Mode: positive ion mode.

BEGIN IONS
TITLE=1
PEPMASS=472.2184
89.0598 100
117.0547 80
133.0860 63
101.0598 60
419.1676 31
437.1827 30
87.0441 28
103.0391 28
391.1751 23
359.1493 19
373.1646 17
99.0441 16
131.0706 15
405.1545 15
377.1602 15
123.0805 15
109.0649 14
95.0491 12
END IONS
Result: C22H34NO10+; most likely C22H30O10 as [M+NH4]+. No structure assigned. (p = 0.89). It comes off at 6.3 min.
Peak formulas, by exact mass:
m/z 87.0441 C4H7O2+
m/z 89.0598 C4H9O2+
m/z 95.0491 C6H7O+
m/z 99.0441 C5H7O2+
m/z 101.0598 C5H9O2+
m/z 103.0391 C4H7O3+
m/z 109.0649 C7H9O+
m/z 117.0547 C5H9O3+
m/z 123.0805 C8H11O+
m/z 131.0706 C6H11O3+
m/z 133.0860 C6H13O3+
m/z 359.1493 C20H23O6+ (C2H11NO4 lost)
m/z 373.1646 C21H25O6+ (CH9NO4 lost)
m/z 377.1602 C20H25O7+ (C2H9NO3 lost)
m/z 391.1751 C21H27O7+ (CH7NO3 lost)
m/z 405.1545 C21H25O8+ (CH9NO2 lost)

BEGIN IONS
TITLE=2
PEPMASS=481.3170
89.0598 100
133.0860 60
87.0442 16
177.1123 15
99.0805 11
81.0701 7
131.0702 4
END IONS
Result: Ranked ion formulas (unconfirmed): C27H45O7+, score 0.60. Assuming C27H45O7+: peaks explained: 131.0702 C6H11O3+, 99.0805 C6H11O+, 87.0442 C4H7O2+, 81.0701 C6H9+. It comes off at 6.2 min.

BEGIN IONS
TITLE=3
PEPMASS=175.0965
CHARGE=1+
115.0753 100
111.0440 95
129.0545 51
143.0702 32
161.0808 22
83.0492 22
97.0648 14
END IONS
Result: [M+H]+ of C8H14O4, probably Dimethyl adipate, COC(=O)CCCCC(=O)OC. Class: Fatty Acyls. (p = 0.75). It comes off at 6.1 min.
Chance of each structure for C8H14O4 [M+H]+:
0.75 Dimethyl adipate, COC(=O)CCCCC(=O)OC
0.25 other
Peak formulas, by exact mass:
m/z 83.0492 C5H7O+ (C3H8O3 lost)
m/z 97.0648 C6H9O+ (C2H6O3 lost)
m/z 111.0440 C6H7O2+ (C2H8O2 lost)
m/z 115.0753 C6H11O2+ (*CCCCC(=O)OC)
m/z 129.0545 C6H9O3+ (C2H6O lost)
m/z 143.0702 C7H11O3+ (CH4O lost)
m/z 161.0808 C7H13O4+ (CH2 lost)

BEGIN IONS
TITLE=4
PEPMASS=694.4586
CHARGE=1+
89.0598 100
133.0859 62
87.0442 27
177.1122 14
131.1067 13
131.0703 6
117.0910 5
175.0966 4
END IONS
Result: C31H68NO15+; most likely C31H64O15 as [M+NH4]+. No structure assigned. (p = 0.85). It comes off at 6.2 min.
Peak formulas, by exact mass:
m/z 87.0442 C4H7O2+
m/z 89.0598 C4H9O2+
m/z 117.0910 C6H13O2+
m/z 131.0703 C6H11O3+
m/z 131.1067 C7H15O2+
m/z 133.0859 C6H13O3+
m/z 175.0966 C8H15O4+
m/z 177.1122 C8H17O4+

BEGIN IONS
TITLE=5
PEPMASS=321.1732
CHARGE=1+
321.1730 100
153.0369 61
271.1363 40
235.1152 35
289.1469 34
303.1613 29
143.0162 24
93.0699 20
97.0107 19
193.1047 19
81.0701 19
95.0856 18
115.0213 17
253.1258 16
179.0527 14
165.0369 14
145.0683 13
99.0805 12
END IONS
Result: Precursor loses CH4O to 289.1469. Ranked ion formulas (unconfirmed): C15H29O5S+, score 0.71. If right, neutral C15H28O5S, [M+H]+. Assuming C15H29O5S+: peaks explained: 289.1469 C14H25O4S+, 271.1363 C14H23O3S+, 253.1258 C14H21O2S+, 235.1152 C14H19OS+, 193.1047 C12H17S+, 165.0369 C9H9OS+, 153.0369 C8H9OS+, 145.0683 C7H13OS+, 143.0162 C6H7O2S+, 115.0213 C5H7OS+, 99.0805 C6H11O+, 97.0107 C5H5S+, 95.0856 C7H11+, 93.0699 C7H9+, 81.0701 C6H9+. It comes off at 6.1 min.

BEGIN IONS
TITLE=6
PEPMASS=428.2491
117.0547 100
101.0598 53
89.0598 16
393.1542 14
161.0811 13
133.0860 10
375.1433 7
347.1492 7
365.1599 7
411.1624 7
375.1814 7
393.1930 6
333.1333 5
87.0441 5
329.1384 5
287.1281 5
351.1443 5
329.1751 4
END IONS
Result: Small ions: 161.0811 C7H13O4+, 133.0860 C6H13O3+, 117.0547 C5H9O3+, 101.0598 C5H9O2+, 89.0598 C4H9O2+. Ranked ion formulas (unconfirmed): C18H38NO10+, score 0.25. It comes off at 6.1 min.

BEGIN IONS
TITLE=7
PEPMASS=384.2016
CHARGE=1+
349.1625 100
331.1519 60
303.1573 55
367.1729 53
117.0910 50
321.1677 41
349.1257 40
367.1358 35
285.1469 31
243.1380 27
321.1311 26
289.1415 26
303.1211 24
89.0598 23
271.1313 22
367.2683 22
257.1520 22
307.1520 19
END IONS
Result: The ion is C19H30NO7+. This scan alone may not settle the call. It comes off at 6.2 min.

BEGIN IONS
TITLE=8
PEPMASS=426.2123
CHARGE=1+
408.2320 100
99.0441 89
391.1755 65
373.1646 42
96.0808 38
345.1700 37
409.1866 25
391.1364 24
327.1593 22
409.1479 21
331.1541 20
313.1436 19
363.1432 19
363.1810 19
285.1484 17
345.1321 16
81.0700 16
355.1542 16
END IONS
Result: The ion is C21H32NO8+. (p = 0.99). It comes off at 6.2 min.
Peak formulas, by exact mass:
m/z 81.0700 C6H9+
m/z 99.0441 C5H7O2+
m/z 285.1484 C18H21O3+ (C3H11NO5 lost)
m/z 313.1436 C19H21O4+ (C2H11NO4 lost)
m/z 327.1593 C20H23O4+ (CH9NO4 lost)
m/z 331.1541 C19H23O5+ (C2H9NO3 lost)
m/z 345.1321 C19H21O6+ (C2H11NO2 lost)
m/z 345.1700 C20H25O5+ (CH7NO3 lost)
m/z 355.1542 C21H23O5+ (H9NO3 lost)
m/z 363.1432 C19H23O7+ (C2H9NO lost)
m/z 363.1810 C20H27O6+ (CH5NO2 lost)
m/z 373.1646 C21H25O6+ (2 H2O + NH3 lost)
m/z 391.1755 C21H27O7+ (H2O + NH3 lost)
m/z 409.1866 C21H29O8+ (NH3 lost)

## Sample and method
Source given for the study: environmental samples
MS platform: Q Exactive
Study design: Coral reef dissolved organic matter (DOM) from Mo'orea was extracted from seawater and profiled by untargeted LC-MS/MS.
Setting: coral reef, Mo'orea
Material: seawater DOM (PPL extract)
Method: Q Exactive LC-MS/MS, PPL extract
Study: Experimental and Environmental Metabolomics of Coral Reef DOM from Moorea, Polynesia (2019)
